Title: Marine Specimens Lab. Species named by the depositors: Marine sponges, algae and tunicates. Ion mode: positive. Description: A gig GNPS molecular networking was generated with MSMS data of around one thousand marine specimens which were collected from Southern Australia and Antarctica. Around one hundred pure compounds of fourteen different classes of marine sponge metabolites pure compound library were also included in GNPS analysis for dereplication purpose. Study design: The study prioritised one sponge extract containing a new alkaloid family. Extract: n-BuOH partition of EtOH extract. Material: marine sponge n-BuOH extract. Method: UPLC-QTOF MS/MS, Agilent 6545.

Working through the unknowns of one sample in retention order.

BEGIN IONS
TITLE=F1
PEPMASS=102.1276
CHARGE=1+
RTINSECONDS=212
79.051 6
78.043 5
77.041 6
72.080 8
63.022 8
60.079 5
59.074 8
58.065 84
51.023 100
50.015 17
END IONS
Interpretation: Likely formula C6H15N ([M+H]+, ion C6H16N+).

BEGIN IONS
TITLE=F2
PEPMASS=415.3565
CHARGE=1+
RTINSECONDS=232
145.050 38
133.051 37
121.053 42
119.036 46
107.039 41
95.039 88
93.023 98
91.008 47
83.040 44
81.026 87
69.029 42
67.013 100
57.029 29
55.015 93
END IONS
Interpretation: The ion is C28H47O2+. This scan alone may not settle the call. Much of the strong signal is not assigned to this ion.

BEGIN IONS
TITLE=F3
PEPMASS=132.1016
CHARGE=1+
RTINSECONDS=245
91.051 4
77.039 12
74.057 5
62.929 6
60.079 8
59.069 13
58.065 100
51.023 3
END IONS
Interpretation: The ion is C6H14NO2+. This scan alone may not settle the call.
Annotated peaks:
- 58.065 C3H8N+ (C3H6O2 lost)
Ranked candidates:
- Alanine betaine, CC(C(=O)[O-])[N+](C)(C)C as [M+H]+ 0.30
- (2-methoxy-2-oxoethyl)-trimethylazanium, COC(=O)C[N+](C)(C)C as [M]+ 0.06
- Beta-alanine betaine, C[N+](C)(C)CCC(=O)[O-] as [M+H]+ 0.04
- (3-hydroxy-2-oxopropyl)-trimethylazanium, C[N+](C)(C)CC(=O)CO as [M]+ 0.03
- other 0.57

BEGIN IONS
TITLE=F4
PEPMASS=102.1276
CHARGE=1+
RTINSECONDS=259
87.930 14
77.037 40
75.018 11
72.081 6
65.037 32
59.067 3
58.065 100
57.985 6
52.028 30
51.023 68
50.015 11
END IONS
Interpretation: The ion is C6H16N+. This scan alone may not settle the call.

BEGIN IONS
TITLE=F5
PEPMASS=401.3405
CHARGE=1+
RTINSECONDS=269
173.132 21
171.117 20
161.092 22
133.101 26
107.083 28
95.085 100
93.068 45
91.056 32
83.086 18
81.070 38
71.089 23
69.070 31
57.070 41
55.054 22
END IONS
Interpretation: Likely formula C27H44O2 ([M+H]+, ion C27H45O2+). Class: Steroids and steroid derivatives.
Annotated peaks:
- 55.054 C4H7+
- 57.070 C4H9+
- 69.070 C5H9+
- 81.070 C6H9+
- 83.086 C6H11+
- 93.068 C7H9+
- 95.085 C7H11+
- 133.101 C10H13+
- 171.117 C13H15+
- 173.132 C13H17+
Ranked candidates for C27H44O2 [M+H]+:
- CC(C)CCCC(C)C1CCC2C3CCC4C(O)C(=O)C=CC4(C)C3CCC12C 0.07
- CC(C)CCCC(C)C1CCC2C3CCC45OC4C(=O)CCC5(C)C3CCC12C 0.06
- CC(C)CCCC(C)C1CCC2C3CC(O)C4=CC(=O)CCC4(C)C3CCC12C 0.05
- other 0.82

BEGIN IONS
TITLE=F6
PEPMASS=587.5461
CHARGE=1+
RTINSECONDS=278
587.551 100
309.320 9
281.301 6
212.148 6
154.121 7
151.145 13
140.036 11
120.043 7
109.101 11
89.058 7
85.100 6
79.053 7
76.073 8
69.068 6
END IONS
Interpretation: The ion is C36H72N2NaO2+. This ion alone may not settle the call.

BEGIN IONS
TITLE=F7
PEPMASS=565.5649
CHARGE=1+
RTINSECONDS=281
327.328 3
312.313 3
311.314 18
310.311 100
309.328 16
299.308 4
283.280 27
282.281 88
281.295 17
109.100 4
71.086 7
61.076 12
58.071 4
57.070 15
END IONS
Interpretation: [M+H]+ of C36H72N2O2; probably N-[2-(hexadecanoylamino)ethyl]octadecanamide, CCCCCCCCCCCCCCCCCC(=O)NCCNC(=O)CCCCCCCCCCCCCCC or a near isomer.
Annotated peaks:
- 57.070 C4H9+
- 61.076 C2H9N2+
- 71.086 C5H11+
- 281.295 C18H37N2+
- 282.281 C18H36NO+
- 309.328 C20H41N2+
- 310.311 C20H40NO+
Ranked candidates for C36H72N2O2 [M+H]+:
- N-[2-(hexadecanoylamino)ethyl]octadecanamide, CCCCCCCCCCCCCCCCCC(=O)NCCNC(=O)CCCCCCCCCCCCCCC 0.71
- other 0.29

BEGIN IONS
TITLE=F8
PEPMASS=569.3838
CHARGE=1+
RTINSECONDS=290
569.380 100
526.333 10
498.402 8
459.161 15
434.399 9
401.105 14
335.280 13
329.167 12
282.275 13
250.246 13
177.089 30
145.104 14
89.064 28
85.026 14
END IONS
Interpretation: The ion is C30H58NaO6S+. This ion alone may not settle the call.

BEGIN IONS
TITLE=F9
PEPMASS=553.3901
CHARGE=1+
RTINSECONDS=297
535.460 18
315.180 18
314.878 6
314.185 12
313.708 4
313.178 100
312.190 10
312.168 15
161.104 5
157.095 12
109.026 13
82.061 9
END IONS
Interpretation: Tentative composition C30H58NaO5S+. This scan alone may not settle the call.
Annotated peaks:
- 109.026 C4H6NaO2+
- 313.178 C15H30NaO3S+
Ranked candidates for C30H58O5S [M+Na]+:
- Didodecyl 3,3'-sulphinylbispropionate, CCCCCCCCCCCCOC(=O)CC[S+]([O-])CCC(=O)OCCCCCCCCCCCC 0.24
- other 0.76

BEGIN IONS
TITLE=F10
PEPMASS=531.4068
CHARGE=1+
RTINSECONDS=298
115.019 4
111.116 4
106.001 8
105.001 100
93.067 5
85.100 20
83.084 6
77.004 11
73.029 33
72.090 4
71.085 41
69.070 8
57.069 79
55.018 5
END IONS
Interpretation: [M+H]+ of C30H58O5S; probably CCCCCCCCCCCCOC(=O)CCSCCC(=O)OCCCCCCC(O)CCCCC or a near isomer. Class: Carboxylic acids and derivatives.
Annotated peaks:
- 55.018 C3H3O+
- 57.069 C4H9+
- 69.070 C5H9+
- 71.085 C5H11+
- 73.029 C3H5O2+
- 77.004 C2H5OS+
- 83.084 C6H11+
- 85.100 C6H13+
- 105.001 C3H5O2S+
- 111.116 C8H15+
Ranked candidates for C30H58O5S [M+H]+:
- Didodecyl 3,3'-sulphinylbispropionate, CCCCCCCCCCCCOC(=O)CC[S+]([O-])CCC(=O)OCCCCCCCCCCCC 0.30
- CCCCCCCCCCCCOC(=O)CCSCCC(=O)OCCCCCCC(O)CCCCC 0.05
- CCCCCCCCCCCCOC(=O)CCSCC(O)C(=O)OCCCCCCCCCCCC 0.04
- CC(C)CCCCCCCCCOC(=O)CC[S+]([O-])CCC(=O)OCCCCCCCCCC(C)C (in silico) 0.03
- CCCCCCCCCCCCOC(=O)CCSCCC(=O)OCCCCCCCCCCCCO (in silico) 0.03
- other 0.55

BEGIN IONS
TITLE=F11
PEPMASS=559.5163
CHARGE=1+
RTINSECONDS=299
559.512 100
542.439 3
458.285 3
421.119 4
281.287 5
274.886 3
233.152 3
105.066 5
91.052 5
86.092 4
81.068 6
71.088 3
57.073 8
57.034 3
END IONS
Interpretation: Tentative composition C34H68N2NaO2+. This ion alone may not settle the call.

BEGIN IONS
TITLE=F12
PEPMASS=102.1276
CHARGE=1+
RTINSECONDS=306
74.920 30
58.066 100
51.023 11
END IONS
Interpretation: Likely formula C6H15N ([M+H]+, ion C6H16N+). Class: Organonitrogen compounds.
Annotated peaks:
- 58.066 C3H8N+ (C3H8 lost)
Ranked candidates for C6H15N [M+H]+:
- Triethylamine, CCN(CC)CC 0.37
- Dipropylamine, CCCNCCC 0.11
- 1,3-Dimethylbutylamine, CC(C)CC(C)N 0.09
- N,N-dimethylbutylamine, CCCCN(C)C 0.08
- other 0.35

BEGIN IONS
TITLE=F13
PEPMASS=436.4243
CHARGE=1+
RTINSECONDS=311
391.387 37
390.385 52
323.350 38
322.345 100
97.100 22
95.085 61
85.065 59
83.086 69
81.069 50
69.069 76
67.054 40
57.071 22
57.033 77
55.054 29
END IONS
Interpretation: Precursor loses C2H6O to 390.385. Low-mass fragments fit 97.100 C7H13+, 83.086 C6H11+, 69.069 C5H9+, 67.054 C5H7+, 57.071 C4H9+, 57.033 C3H5O+, 55.054 C4H7+. Ranked ion formulas (unconfirmed): C27H54N3O+ (77% of fragment height).

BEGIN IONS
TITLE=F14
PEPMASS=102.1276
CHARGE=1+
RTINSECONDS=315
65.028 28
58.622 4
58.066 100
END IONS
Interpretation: Likely formula C6H15N ([M+H]+, ion C6H16N+). Class: Organonitrogen compounds. This scan alone may not settle the call.
Annotated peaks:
- 58.066 C3H8N+ (C3H8 lost)
Ranked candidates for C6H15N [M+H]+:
- Triethylamine, CCN(CC)CC 0.34
- 1,3-Dimethylbutylamine, CC(C)CC(C)N 0.09
- Dipropylamine, CCCNCCC 0.07
- other 0.50

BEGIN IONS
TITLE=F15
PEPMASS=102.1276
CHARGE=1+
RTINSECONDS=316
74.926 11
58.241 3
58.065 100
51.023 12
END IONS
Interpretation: Likely formula C6H15N ([M+H]+, ion C6H16N+). Class: Organonitrogen compounds.
Annotated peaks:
- 58.065 C3H8N+ (C3H8 lost)
Ranked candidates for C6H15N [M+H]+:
- Triethylamine, CCN(CC)CC 0.37
- 1,3-Dimethylbutylamine, CC(C)CC(C)N 0.10
- Dipropylamine, CCCNCCC 0.08
- other 0.45

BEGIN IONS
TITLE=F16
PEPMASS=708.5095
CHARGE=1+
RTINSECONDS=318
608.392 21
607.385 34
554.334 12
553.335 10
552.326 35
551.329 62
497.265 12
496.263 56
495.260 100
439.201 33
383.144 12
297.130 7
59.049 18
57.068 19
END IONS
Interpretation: Low-mass fragments fit 59.049 C3H7O+, 57.068 C4H9+.

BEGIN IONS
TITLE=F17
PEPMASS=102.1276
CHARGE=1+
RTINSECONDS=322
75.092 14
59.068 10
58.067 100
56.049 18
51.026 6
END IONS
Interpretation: The ion is C6H16N+. This scan alone may not settle the call. Much of the strong signal is not assigned to this ion.

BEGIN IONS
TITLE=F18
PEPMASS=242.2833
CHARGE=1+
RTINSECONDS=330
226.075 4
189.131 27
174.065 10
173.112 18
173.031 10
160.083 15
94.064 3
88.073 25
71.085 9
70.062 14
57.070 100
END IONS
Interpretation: The ion is C16H36N+. Much of the strong signal is not assigned to this ion.

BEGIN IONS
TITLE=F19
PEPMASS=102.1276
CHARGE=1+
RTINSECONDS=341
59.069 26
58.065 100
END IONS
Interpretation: Likely formula C6H15N ([M+H]+, ion C6H16N+). Class: Organonitrogen compounds. This scan alone may not settle the call.
Annotated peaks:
- 58.065 C3H8N+ (C3H8 lost)
Ranked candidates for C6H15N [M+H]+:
- Triethylamine, CCN(CC)CC 0.31
- Dipropylamine, CCCNCCC 0.06
- hexylamine, CCCCCCN 0.05
- other 0.58

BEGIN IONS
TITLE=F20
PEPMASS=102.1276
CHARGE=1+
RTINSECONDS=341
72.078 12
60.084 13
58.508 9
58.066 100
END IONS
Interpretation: Likely formula C6H15N ([M+H]+, ion C6H16N+). Class: Organonitrogen compounds.
Annotated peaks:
- 58.066 C3H8N+ (C3H8 lost)
Ranked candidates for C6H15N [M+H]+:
- hexylamine, CCCCCCN 0.39
- 4-methylpentan-1-amine, CC(C)CCCN 0.10
- methanidyl(3-methylbutyl)azanium, [CH2-][NH2+]CCC(C)C 0.10
- other 0.41

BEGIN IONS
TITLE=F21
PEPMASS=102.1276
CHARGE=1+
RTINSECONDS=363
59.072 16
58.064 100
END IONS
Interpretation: Likely formula C6H15N ([M+H]+, ion C6H16N+). Class: Organonitrogen compounds. This scan alone may not settle the call.
Annotated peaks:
- 58.064 C3H8N+ (C3H8 lost)
Ranked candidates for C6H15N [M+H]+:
- Triethylamine, CCN(CC)CC 0.33
- Dipropylamine, CCCNCCC 0.08
- 1,3-Dimethylbutylamine, CC(C)CC(C)N 0.08
- other 0.51

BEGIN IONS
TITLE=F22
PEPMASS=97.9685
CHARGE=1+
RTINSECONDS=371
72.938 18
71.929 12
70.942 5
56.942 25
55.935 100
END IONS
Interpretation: Reads as inorganic or metal-containing ion.

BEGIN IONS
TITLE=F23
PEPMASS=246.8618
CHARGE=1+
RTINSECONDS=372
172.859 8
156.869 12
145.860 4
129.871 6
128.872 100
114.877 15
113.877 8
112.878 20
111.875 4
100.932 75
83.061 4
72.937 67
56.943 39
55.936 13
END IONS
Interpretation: Reads as inorganic or metal-containing ion.

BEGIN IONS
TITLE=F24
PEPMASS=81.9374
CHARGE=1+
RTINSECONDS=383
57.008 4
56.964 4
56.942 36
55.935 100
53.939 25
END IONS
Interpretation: Reads as inorganic or metal-containing ion.

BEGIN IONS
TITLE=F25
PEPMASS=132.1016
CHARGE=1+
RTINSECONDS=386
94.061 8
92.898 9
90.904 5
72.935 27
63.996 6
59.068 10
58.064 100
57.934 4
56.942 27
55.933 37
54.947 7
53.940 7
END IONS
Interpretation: Likely formula C6H13NO2 ([M+H]+, ion C6H14NO2+). Class: Carboxylic acids and derivatives.
Annotated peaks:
- 58.064 C3H8N+ (C3H6O2 lost)

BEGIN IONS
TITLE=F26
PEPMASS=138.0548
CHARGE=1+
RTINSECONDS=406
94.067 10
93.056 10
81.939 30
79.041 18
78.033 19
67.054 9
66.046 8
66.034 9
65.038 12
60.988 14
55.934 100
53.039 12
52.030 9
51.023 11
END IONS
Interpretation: The ion is C7H8NO2+. Much of the strong signal is not assigned to this ion.

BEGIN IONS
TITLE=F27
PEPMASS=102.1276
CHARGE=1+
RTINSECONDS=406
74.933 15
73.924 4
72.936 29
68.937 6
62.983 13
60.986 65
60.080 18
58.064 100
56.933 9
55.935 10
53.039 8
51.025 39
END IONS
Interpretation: Likely formula C6H15N ([M+H]+, ion C6H16N+). Much of the strong signal is not assigned to this ion.

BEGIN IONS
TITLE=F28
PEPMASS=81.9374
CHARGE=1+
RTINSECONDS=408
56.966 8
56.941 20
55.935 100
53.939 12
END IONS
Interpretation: Reads as inorganic or metal-containing ion.
